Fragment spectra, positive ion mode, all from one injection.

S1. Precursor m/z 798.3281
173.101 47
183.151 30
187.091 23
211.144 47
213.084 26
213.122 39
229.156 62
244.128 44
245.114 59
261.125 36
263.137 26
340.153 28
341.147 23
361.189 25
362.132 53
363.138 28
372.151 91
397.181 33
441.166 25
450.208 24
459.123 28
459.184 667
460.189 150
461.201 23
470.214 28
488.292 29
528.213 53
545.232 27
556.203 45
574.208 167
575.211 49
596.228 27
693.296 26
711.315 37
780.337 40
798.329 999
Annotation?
Ion C35H49N7NaO13+, likely [M+Na]+ of C35H49N7O13; structure open. Class: Polypeptides. This ion alone may not settle the call. (p = 0.88). Retention 7.1 min.
Peak assignments: m/z 798.329 C35H49N7NaO13+ precursor; m/z 229.156 C14H22NaO+; m/z 213.122 C10H17N2O3+; m/z 211.144 C11H19N2O2+; m/z 173.101 C4H14N4NaO2+

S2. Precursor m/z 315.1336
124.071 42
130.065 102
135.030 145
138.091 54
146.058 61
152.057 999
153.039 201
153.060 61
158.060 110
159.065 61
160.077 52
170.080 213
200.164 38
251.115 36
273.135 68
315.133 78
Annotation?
Ion C17H19N2O4+, likely [M+H]+ of C17H18N2O4; structure open. A better scan would help confirm this. (p = 0.74). Retention 7.1 min.
Peak assignments: m/z 315.133 C17H19N2O4+ precursor; m/z 170.080 C8H12NO3+; m/z 159.065 C7H11O4+; m/z 158.060 C10H8NO+; m/z 152.057 C7H8N2O2+•; m/z 138.091 C8H12NO+; m/z 130.065 C9H8N+

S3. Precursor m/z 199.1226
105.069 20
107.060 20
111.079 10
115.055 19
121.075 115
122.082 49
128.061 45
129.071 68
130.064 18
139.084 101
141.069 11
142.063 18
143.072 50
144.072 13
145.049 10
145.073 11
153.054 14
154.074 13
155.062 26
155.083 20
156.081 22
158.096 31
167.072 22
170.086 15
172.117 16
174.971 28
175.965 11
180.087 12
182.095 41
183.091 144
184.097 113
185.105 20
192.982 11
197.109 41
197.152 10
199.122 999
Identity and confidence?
Ion formula C13H15N2+; adduct and structure open. A better scan would help confirm this. Retention 7.1 min.

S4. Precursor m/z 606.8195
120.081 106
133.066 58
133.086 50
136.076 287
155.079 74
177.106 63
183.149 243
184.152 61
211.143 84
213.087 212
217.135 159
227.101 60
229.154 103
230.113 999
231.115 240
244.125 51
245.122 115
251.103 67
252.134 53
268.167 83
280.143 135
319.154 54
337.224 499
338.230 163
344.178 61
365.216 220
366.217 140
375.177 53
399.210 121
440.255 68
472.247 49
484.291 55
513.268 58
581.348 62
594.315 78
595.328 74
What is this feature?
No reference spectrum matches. No confident formula. Fragments with one fitting formula: 136.076 C8H10NO+, 133.086 C6H13O3+, 120.081 C8H10N+. Possible markers: 136.076 (tyrosine immonium). Retention 7.2 min.

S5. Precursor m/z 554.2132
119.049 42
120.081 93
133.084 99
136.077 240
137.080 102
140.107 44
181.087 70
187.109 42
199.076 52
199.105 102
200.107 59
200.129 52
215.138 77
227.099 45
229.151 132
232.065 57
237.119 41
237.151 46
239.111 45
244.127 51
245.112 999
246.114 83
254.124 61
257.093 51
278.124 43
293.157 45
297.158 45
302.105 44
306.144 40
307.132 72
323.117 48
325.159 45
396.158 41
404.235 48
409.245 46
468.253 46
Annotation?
Tentative composition C28H32N3O9+. A better scan would help confirm this. (p = 0.69). Retention 7.2 min.
Peak assignments: m/z 396.158 C26H22NO3+; m/z 307.132 C20H19O3+; m/z 306.144 C15H20N3O4+; m/z 297.158 C18H21N2O2+; m/z 278.124 C11H20NO7+; m/z 257.093 C14H13N2O3+; m/z 245.112 C10H17N2O5+; m/z 232.065 C5H14NO9+; m/z 215.138 C10H19N2O3+; m/z 200.107 C13H14NO+; m/z 199.076 C13H11O2+; m/z 140.107 C8H14NO+; m/z 120.081 C8H10N+; m/z 119.049 C8H7O+

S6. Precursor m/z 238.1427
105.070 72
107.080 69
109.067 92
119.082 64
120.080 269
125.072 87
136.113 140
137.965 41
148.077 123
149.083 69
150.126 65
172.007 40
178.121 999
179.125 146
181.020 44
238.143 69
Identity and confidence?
Ion C13H20NO3+, likely [M+H]+ of C13H19NO3; structure open. A better scan would help confirm this. (p = 0.83). Retention 7.3 min.
Peak assignments: m/z 238.143 C13H20NO3+ precursor; m/z 178.121 C11H16NO+ (loss of C2H4O2); m/z 120.080 C8H10N+; m/z 105.070 C8H9+

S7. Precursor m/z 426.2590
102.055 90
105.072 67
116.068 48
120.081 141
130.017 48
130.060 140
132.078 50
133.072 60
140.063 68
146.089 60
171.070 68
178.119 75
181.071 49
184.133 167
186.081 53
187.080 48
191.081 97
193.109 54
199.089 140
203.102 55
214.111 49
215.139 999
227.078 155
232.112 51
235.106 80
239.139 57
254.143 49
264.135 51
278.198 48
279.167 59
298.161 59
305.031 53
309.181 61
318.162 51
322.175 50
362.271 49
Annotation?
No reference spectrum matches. Candidate ion formulas, none certain: C21H36N3O6+ 0.11. Fragments with one fitting formula: 120.081 C8H10N+, 102.055 C4H8NO2+. Retention 7.3 min.

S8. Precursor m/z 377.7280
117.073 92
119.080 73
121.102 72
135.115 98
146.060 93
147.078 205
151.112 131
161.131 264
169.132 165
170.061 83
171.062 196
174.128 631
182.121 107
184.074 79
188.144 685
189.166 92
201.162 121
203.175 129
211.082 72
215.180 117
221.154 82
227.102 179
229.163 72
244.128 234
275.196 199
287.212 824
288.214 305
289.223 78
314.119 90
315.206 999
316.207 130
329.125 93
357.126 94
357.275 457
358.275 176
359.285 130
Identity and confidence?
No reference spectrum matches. No confident formula. Fragments with one fitting formula: 174.128 C12H16N+, 151.112 C10H15O+, 119.080 C4H11N2O2+. Retention 7.3 min.

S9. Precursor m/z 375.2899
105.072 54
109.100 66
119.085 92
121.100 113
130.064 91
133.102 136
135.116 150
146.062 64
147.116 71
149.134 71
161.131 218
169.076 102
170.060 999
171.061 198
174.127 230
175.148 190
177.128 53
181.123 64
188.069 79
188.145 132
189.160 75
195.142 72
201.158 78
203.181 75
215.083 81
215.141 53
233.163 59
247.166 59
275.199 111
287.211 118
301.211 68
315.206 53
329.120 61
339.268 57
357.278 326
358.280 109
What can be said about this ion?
Tentative composition C24H39O3+. A better scan would help confirm this. Much of the strong signal is not assigned to this ion. Retention 7.4 min.

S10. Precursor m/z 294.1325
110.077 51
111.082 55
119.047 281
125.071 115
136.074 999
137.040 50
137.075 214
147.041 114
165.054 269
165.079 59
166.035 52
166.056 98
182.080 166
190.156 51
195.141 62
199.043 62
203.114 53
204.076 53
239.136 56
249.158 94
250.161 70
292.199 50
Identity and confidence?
Ion formula C15H20NO5+; adduct and structure open. A better scan would help confirm this. Retention 7.4 min.

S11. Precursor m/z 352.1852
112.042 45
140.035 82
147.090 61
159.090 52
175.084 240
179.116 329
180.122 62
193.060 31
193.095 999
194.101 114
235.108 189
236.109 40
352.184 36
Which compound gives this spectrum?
Tentative composition C17H26N3O5+. Retention 7.4 min.

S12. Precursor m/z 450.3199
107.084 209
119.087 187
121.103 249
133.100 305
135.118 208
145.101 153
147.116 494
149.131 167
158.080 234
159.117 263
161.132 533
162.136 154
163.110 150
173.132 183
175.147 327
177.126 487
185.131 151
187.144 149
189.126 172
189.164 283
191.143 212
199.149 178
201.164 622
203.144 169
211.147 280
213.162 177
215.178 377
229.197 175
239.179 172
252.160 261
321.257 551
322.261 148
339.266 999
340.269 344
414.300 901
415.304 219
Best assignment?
[M+H]+ of C26H43NO5; best candidate, uncertain: Glycoursodeoxycholic acid, CC(CCC(=O)NCC(=O)O)C1CCC2C3C(O)CC4CC(O)CCC4(C)C3CCC12C. Class: Steroids and steroid derivatives. (p = 0.65). Retention 7.4 min.
Peak assignments: m/z 414.300 C26H40NO3+ (loss of 2 H2O); m/z 339.266 C24H35O+; m/z 321.257 C24H33+; m/z 252.160 C14H22NO3+; m/z 239.179 C18H23+; m/z 215.178 C16H23+; m/z 213.162 C16H21+; m/z 211.147 C16H19+; m/z 201.164 C15H21+; m/z 191.143 C13H19O+; m/z 189.164 C14H21+; m/z 177.126 C12H17O+; m/z 175.147 C13H19+; m/z 173.132 C13H17+; m/z 163.110 C11H15O+; m/z 161.132 C12H17+; m/z 159.117 C12H15+; m/z 158.080 C7H12NO3+; m/z 149.131 C11H17+; m/z 147.116 C11H15+; m/z 145.101 C11H13+; m/z 133.100 C10H13+; m/z 107.084 C8H11+
Candidates for C26H43NO5 [M+H]+, with the chance of each: Glycoursodeoxycholic acid, CC(CCC(=O)NCC(=O)O)C1CCC2C3C(O)CC4CC(O)CCC4(C)C3CCC12C: 0.65; glycodeoxycholic acid, CC(CCC(=O)NCC(=O)O)C1CCC2C3CCC4CC(O)CCC4(C)C3CC(O)C12C: 0.03; none of these: 0.32

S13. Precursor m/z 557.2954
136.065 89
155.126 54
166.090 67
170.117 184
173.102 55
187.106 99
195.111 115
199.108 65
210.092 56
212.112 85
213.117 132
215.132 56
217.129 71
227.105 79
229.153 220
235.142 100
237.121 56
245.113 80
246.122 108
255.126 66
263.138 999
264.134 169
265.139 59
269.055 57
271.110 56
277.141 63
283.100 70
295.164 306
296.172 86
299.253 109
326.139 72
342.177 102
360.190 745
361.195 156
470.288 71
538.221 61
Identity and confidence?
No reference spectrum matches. No confident formula. Fragments with one fitting formula: 173.102 C6H13N4O2+, 170.117 C9H16NO2+. Retention 7.5 min.

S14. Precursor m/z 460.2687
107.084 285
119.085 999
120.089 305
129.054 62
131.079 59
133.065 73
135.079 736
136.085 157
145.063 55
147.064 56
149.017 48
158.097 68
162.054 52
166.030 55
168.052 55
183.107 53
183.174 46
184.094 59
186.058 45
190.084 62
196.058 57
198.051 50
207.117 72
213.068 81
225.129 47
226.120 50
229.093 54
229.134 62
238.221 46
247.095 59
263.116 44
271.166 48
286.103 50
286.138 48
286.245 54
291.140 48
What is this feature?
Tentative composition C26H38NO6+. (p = 0.80). Retention 7.6 min.
Peak assignments: m/z 247.095 C14H15O4+; m/z 213.068 C17H9+; m/z 207.117 C16H15+; m/z 183.174 C12H23O+; m/z 162.054 C9H8NO2+; m/z 147.064 C6H11O4+; m/z 145.063 C10H9O+; m/z 133.065 C9H9O+; m/z 129.054 C6H9O3+; m/z 119.085 C9H11+; m/z 107.084 C8H11+

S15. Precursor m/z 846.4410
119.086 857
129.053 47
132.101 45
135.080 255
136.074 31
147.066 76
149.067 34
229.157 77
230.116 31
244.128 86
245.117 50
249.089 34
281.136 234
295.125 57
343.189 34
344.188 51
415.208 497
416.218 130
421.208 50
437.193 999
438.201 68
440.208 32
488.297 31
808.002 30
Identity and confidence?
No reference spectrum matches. No confident formula. Fragments with one fitting formula: 135.080 C9H11O+, 119.086 C9H11+. Retention 7.6 min.

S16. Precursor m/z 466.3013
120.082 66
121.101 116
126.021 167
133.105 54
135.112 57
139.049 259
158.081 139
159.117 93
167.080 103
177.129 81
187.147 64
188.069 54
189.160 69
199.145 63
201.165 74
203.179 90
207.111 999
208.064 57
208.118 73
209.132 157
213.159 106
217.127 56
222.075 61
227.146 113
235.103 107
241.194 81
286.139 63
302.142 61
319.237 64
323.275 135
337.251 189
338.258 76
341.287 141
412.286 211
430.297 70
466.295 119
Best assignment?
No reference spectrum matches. No confident formula. Fragments with one fitting formula: 159.117 C12H15+, 158.081 C7H12NO3+, 135.112 C5H15N2O2+, 121.101 C9H13+. Retention 7.6 min.

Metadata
Organism or sample type: Staphylococcus aureus
Acquired on: maXis
Preparation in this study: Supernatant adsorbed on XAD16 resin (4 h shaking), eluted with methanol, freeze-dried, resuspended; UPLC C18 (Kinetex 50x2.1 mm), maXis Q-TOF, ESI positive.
Study design: Cutibacterium acnes and Staphylococcus aureus were grown alone and together in BHI liquid medium under anaerobic conditions for 3-5 days. Culture supernatants were extracted with XAD16 resin to compare the metabolites of monocultures and cocultures. Medium blanks, solvent blanks and a standard mix were also run.
Treatment: monoculture
Strain: JE2
Setting: anaerobic culture
Material: culture supernatant XAD16 extract
Method: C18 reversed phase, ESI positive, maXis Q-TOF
Medium: BHI liquid medium
Data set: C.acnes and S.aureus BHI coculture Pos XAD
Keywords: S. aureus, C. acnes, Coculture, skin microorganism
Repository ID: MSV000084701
